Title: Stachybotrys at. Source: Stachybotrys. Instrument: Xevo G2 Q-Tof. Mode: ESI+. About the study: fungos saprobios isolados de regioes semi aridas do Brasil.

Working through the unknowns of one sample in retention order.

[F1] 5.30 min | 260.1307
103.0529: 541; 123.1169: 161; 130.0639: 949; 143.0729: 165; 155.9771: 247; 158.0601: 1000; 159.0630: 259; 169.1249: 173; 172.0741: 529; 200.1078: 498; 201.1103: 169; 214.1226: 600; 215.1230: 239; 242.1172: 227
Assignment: Likely formula C15H17NO3 ([M+H]+, ion C15H18NO3+).

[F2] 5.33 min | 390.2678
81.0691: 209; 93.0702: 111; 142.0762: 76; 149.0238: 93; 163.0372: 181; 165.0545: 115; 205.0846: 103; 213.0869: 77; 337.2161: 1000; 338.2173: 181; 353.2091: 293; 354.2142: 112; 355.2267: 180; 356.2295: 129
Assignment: Likely formula C23H32O4 ([M+NH4]+, ion C23H36NO4+). Class: Steroids and steroid derivatives.
Candidates for C23H32O4 [M+NH4]+, with the chance of each: 4% Canarigenin, CC12CCC(O)C=C1CCC1C2CCC2(C)C(C3=CC(=O)OC3)CCC12O; 4% Carda-5,20(22)-dienolide, 3,14-dihydroxy-, (3beta,9xi)-, CC12CCC(O)CC1=CCC1C2CCC2(C)C(C3=CC(=O)OC3)CCC12O; 3% CC12CCC(O)CC1CCC1C2CCC2(C)C(C3=CC(=O)OC3)=CCC12O; 3% Neriantogenin, CC12CCC3C(CCC4CC(O)CCC43C)C1C(O)C=C2C1=CC(=O)OC1; 86% something else

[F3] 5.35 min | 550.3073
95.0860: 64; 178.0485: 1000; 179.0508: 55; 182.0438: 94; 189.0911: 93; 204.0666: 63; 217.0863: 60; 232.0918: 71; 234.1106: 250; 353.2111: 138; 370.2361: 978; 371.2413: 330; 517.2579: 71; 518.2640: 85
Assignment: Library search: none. Formula: undetermined. Neutral losses: C6H12O6 to 370.2361. Fragments with one fitting formula: 95.0860 C7H11+.

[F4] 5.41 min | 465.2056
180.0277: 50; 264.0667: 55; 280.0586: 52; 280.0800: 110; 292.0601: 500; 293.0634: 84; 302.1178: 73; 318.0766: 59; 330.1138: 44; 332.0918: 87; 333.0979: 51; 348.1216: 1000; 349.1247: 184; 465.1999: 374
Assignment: Likely formula C26H28N2O6 ([M+H]+, ion C26H29N2O6+).

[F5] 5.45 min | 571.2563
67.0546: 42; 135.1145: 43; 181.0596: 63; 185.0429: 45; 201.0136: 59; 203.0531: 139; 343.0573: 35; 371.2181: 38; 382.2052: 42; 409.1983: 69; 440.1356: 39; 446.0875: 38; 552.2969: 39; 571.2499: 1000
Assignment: Best ion formula, uncertain: C29H40NaO10+.

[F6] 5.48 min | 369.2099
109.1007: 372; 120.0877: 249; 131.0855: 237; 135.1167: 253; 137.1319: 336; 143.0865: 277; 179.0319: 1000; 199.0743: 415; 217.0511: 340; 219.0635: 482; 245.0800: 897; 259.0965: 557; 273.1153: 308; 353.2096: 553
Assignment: The ion is C23H29O4+.

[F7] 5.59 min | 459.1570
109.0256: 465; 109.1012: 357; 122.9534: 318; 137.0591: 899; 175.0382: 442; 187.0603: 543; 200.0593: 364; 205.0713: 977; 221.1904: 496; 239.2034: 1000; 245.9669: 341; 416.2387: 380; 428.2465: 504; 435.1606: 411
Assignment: Likely formula C24H24N2O6 ([M+Na]+, ion C24H24N2NaO6+). Another ion of the same compound would help confirm this.

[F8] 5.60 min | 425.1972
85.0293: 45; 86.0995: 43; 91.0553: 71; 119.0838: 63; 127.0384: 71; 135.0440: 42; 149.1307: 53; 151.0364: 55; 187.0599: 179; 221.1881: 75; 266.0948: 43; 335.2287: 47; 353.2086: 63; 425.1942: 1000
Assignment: Best ion formula, uncertain: C23H30NaO6+.
